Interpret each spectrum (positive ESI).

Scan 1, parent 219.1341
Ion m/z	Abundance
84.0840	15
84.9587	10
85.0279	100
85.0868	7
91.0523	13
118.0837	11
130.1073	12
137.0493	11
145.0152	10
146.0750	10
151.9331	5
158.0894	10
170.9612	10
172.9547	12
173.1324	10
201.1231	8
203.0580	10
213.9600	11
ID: Best ion formula, uncertain: C9H19N2O4+. RT = 0.7 min

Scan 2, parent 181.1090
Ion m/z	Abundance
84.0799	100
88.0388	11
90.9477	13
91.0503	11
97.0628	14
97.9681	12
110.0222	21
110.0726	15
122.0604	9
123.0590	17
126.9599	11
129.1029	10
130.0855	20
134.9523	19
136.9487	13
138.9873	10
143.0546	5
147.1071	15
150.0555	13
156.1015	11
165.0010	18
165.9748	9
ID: By mass alone: 122.0604 C7H8NO+, 84.0799 C5H10N+. RT = 0.8 min

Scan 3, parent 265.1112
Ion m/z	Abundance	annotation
84.0790	23	C5H10N+
84.9569	13
85.0296	16
87.9543	10
94.8899	13
95.0450	11
95.0821	18
103.0573	11	C5H11S+
109.0375	9	C5H5N2O+
113.0346	10
114.9889	10
120.0818	13
122.0696	86	C6H8N3+
123.0707	18
135.0085	15
136.0612	100
144.0474	31	C6H10NOS+
149.1385	18
154.0501	10
165.0065	14
167.0144	11
170.0737	9	C7H12N3S+
181.0450	12
197.0759	20
216.1327	12
234.1453	14
239.1473	11
265.1142	21
ID: Best ion formula, uncertain: C12H17N4OS+. RT = 1.0 min

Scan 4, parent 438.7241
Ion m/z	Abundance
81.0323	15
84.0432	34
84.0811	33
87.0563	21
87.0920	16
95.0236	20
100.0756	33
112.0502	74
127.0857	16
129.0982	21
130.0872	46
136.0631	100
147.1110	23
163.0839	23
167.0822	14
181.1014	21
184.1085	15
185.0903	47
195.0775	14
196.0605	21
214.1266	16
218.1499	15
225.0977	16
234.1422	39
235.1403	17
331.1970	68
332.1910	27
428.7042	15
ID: By mass alone: 147.1110 C6H15N2O2+, 87.0920 C4H11N2+, 87.0563 C3H7N2O+, 84.0811 C5H10N+. RT = 2.2 min

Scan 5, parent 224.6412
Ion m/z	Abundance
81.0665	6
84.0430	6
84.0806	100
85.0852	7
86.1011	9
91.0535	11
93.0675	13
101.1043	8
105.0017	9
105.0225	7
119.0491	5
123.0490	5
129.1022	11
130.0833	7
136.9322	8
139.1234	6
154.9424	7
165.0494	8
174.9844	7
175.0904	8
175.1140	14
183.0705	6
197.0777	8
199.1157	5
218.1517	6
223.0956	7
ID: Not annotated. RT = 2.2 min

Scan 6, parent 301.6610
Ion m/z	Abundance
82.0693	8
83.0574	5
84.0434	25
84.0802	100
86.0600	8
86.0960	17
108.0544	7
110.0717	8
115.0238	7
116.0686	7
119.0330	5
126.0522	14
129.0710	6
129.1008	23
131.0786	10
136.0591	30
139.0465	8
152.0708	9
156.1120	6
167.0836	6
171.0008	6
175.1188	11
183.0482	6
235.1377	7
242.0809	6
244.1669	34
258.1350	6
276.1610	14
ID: By mass alone: 86.0960 C5H12N+, 86.0600 C4H8NO+, 84.0802 C5H10N+. RT = 2.2 min

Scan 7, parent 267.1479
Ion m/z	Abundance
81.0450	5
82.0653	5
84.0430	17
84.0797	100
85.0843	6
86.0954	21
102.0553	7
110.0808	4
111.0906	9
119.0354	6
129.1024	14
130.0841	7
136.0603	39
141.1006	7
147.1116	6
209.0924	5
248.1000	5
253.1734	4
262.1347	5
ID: By mass alone: 102.0553 C4H8NO2+, 86.0954 C5H12N+, 84.0797 C5H10N+. RT = 2.2 min

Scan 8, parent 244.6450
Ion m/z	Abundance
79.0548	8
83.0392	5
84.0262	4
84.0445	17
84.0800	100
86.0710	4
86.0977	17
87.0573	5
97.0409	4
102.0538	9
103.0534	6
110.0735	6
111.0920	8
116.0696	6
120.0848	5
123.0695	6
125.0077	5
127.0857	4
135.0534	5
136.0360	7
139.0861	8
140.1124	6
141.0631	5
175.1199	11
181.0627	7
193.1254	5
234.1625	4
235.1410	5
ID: Unknown. RT = 2.2 min

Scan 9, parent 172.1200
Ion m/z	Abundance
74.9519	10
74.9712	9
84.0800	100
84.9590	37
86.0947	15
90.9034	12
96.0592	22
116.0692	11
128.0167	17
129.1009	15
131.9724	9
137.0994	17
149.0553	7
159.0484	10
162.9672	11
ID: By mass alone: 116.0692 C5H10NO2+. RT = 2.2 min

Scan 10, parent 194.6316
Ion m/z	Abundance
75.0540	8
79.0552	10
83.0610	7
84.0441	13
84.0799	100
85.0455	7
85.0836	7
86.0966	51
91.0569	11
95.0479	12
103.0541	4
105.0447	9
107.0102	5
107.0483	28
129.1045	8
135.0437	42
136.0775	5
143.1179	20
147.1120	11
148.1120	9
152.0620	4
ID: Not annotated. RT = 2.2 min

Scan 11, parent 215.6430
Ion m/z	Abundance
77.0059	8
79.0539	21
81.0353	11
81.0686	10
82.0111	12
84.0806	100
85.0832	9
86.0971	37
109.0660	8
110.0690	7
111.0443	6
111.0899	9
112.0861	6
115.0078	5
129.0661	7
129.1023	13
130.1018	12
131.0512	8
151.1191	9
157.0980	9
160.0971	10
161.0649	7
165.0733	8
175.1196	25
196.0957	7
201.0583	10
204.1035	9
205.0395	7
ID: No confident match or formula. RT = 2.2 min

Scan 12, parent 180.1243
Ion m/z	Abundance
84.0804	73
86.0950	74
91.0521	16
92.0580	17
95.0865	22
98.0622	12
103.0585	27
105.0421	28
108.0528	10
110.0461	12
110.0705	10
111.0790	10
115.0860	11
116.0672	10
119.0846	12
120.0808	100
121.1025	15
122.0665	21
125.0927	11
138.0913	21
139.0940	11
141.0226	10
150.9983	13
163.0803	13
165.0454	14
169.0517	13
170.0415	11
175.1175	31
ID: Formula candidates: C8H14N5+ 0.15. By mass alone: 120.0808 C8H10N+, 115.0860 C5H11N2O+, 86.0950 C5H12N+. RT = 2.3 min

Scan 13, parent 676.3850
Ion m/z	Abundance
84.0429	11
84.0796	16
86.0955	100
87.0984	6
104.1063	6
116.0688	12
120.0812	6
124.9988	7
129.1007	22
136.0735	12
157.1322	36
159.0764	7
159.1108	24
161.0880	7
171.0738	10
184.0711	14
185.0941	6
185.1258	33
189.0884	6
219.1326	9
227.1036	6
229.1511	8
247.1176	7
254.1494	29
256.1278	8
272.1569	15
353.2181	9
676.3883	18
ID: By mass alone: 116.0688 C5H10NO2+, 104.1063 C5H14NO+, 86.0955 C5H12N+, 84.0796 C5H10N+. RT = 2.3 min

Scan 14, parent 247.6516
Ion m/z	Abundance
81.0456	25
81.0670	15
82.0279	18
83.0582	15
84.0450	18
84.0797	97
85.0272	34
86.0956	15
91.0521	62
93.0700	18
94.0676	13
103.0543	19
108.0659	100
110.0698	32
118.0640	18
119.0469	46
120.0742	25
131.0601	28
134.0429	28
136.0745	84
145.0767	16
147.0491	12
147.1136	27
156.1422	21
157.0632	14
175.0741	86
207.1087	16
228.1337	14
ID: Not annotated. RT = 2.3 min

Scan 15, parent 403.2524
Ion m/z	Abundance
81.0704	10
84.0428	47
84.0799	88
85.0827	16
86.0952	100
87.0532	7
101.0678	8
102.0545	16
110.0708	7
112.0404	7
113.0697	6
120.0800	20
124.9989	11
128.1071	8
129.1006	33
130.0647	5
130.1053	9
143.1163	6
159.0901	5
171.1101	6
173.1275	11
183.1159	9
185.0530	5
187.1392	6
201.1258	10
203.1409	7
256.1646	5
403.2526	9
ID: By mass alone: 130.0647 C9H8N+, 102.0545 C4H8NO2+, 86.0952 C5H12N+, 84.0799 C5H10N+, 81.0704 C6H9+. RT = 2.3 min

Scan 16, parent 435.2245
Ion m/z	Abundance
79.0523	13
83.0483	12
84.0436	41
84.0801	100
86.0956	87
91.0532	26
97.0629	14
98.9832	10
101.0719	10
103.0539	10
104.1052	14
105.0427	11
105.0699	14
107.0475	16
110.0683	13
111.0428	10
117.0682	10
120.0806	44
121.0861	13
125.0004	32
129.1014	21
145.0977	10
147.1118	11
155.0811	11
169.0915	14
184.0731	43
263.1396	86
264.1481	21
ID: By mass alone: 120.0806 C8H10N+, 105.0699 C8H9+, 104.1052 C5H14NO+, 103.0539 C8H7+, 101.0719 C4H9N2O+, 86.0956 C5H12N+, 84.0801 C5H10N+. RT = 2.3 min

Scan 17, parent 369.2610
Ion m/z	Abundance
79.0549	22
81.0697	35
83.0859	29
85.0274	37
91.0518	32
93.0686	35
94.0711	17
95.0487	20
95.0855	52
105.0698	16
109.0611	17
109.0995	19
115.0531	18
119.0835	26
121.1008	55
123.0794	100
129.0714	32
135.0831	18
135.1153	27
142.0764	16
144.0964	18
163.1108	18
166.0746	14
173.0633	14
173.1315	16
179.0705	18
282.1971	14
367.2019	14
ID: Formula candidates: C21H37O5+ 0.31. By mass alone: 121.1008 C9H13+, 105.0698 C8H9+, 95.0855 C7H11+, 83.0859 C6H11+, 81.0697 C6H9+, 79.0549 C6H7+. RT = 2.7 min

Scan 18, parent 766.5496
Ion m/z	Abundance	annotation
79.0541	6	C6H7+
81.0695	6	C6H9+
86.0957	25	C5H12N+
91.0535	6	C7H7+
95.0844	5	C7H11+
105.0693	5	C8H9+
124.9993	18
184.0731	100
185.0756	10
186.0777	5
623.5044	12
624.5087	5
625.5209	6
627.5370	5
ID: Best ion formula, uncertain: C42H82KNO6P+. Another ion of the same compound would help confirm this. RT = 6.0 min

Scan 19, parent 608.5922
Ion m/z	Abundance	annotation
79.0554	4
81.0567	6
81.0643	5
82.0641	24	C5H8N+
86.0957	9	C5H12N+
96.0770	4
124.9982	9
184.0706	29
250.2494	24	C17H32N+
264.2682	100	C18H34N+
265.2733	18
266.2766	5
282.2793	5	C18H36NO+
590.5854	8	C39H76NO2+
ID: A weak lead: Cer 39:1;O2, C39H77NO3, [M+H]+. RT = 7.2 min

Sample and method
Source: Mus musculus
Acquired on: maXis
Preparation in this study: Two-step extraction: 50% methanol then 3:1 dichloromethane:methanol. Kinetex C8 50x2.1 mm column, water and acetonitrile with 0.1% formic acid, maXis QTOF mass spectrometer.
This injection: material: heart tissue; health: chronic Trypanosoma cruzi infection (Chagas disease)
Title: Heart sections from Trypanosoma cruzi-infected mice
